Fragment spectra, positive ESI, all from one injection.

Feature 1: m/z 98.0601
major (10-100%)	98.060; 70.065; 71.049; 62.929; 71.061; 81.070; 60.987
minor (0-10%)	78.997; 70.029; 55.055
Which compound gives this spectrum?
Composition C5H8NO+; not identified further. Eluted at 11 s.

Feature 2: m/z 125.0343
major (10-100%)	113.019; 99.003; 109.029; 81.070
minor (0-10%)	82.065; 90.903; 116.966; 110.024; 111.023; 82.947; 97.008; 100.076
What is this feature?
Not annotated. Eluted at 14 s.

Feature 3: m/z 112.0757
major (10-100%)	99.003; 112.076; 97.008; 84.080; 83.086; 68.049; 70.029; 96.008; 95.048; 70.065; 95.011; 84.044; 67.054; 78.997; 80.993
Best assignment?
Composition C6H10NO+; not identified further. Eluted at 16 s.

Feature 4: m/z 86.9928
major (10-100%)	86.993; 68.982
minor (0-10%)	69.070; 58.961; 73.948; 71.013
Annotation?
Reads as inorganic or metal-containing ion. Confidence 0.80. Eluted at 28 s.

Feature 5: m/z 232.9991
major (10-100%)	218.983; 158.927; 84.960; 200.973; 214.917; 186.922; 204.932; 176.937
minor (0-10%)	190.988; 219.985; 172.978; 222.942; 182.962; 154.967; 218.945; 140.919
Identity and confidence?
Reads as inorganic or metal-containing ion. Confidence 0.80. Eluted at 30 s.

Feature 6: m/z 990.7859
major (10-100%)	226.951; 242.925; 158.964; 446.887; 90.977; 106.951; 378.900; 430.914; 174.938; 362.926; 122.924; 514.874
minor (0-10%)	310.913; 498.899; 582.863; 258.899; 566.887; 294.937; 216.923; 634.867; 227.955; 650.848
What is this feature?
Probably not a sample metabolite as such: salt cluster ion, C11H18O29P2Na12K+. Confidence 0.63. Eluted at 34 s.

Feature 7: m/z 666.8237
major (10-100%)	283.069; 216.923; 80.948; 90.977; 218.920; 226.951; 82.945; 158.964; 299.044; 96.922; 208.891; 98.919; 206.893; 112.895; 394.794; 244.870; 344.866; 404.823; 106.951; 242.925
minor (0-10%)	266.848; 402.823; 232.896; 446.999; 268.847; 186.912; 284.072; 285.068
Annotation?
Reads as inorganic or metal-containing ion. Confidence 0.65. Eluted at 34 s.

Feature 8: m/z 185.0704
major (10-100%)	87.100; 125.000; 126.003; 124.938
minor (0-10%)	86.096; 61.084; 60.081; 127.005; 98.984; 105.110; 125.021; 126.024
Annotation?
Not annotated. Eluted at 38 s.

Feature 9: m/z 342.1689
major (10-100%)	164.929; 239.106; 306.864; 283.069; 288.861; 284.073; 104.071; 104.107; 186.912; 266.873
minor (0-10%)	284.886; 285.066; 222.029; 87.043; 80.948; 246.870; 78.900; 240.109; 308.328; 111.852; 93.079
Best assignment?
No confident match or formula. Eluted at 38 s.

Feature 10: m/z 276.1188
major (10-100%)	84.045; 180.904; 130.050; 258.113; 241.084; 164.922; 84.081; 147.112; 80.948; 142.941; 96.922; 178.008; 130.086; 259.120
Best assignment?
Best ion formula, uncertain: C10H18N3O6+. Eluted at 41 s.

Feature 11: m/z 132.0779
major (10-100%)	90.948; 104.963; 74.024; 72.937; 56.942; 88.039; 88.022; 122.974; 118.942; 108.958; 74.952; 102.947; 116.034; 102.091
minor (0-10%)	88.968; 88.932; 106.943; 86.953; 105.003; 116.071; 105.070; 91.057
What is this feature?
Unknown. Eluted at 43 s.

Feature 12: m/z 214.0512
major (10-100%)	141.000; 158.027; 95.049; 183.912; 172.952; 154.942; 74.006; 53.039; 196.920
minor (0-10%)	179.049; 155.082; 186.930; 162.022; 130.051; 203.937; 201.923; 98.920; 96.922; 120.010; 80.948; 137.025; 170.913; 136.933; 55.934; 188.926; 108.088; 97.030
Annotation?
Not annotated. Eluted at 44 s.

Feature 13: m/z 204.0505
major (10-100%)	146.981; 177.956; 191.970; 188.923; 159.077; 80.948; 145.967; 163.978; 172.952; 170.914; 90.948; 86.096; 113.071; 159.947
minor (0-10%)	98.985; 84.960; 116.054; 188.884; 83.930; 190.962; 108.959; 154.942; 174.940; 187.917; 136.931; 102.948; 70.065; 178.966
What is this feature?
Not annotated. Eluted at 47 s.

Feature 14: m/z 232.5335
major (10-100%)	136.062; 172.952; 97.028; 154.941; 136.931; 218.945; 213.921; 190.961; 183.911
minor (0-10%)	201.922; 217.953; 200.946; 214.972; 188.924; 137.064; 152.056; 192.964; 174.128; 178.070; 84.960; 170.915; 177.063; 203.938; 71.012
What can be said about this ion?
Reads as inorganic or metal-containing ion. Confidence 0.80. Eluted at 61 s.

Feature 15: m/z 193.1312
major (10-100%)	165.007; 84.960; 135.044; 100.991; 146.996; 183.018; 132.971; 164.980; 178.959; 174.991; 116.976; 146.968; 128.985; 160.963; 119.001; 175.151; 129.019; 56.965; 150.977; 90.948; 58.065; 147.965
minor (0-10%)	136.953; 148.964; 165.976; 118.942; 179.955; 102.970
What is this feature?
No confident match or formula. Eluted at 68 s.

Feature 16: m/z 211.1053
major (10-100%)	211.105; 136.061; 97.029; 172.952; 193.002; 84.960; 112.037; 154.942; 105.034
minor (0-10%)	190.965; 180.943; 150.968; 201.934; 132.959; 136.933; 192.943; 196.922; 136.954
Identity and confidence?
Composition C8H16N2NaO3+; not identified further. This ion alone may not settle the call. Eluted at 73 s.

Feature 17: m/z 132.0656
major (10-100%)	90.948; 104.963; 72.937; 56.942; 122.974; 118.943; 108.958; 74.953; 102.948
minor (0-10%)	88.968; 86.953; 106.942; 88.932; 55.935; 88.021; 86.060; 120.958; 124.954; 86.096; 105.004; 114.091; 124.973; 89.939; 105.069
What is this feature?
Reads as inorganic or metal-containing ion. Confidence 0.80. Eluted at 73 s.

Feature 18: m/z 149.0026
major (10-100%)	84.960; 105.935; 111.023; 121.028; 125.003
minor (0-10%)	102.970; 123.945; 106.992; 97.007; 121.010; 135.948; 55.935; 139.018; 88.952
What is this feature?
Probably not a sample metabolite as such: calcium adduct ion, CaC5H5N2O+. Confidence 0.62. Eluted at 81 s.

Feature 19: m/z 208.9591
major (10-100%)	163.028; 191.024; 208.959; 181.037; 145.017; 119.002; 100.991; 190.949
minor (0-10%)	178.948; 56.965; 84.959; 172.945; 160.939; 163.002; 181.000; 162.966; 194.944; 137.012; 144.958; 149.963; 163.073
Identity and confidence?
Reads as inorganic or metal-containing ion. A better scan would help confirm this. Confidence 0.78. Eluted at 82 s.

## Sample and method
Organism: Mus musculus
Acquired on: Q Exactive HF
Material: pancreatic islets
Title: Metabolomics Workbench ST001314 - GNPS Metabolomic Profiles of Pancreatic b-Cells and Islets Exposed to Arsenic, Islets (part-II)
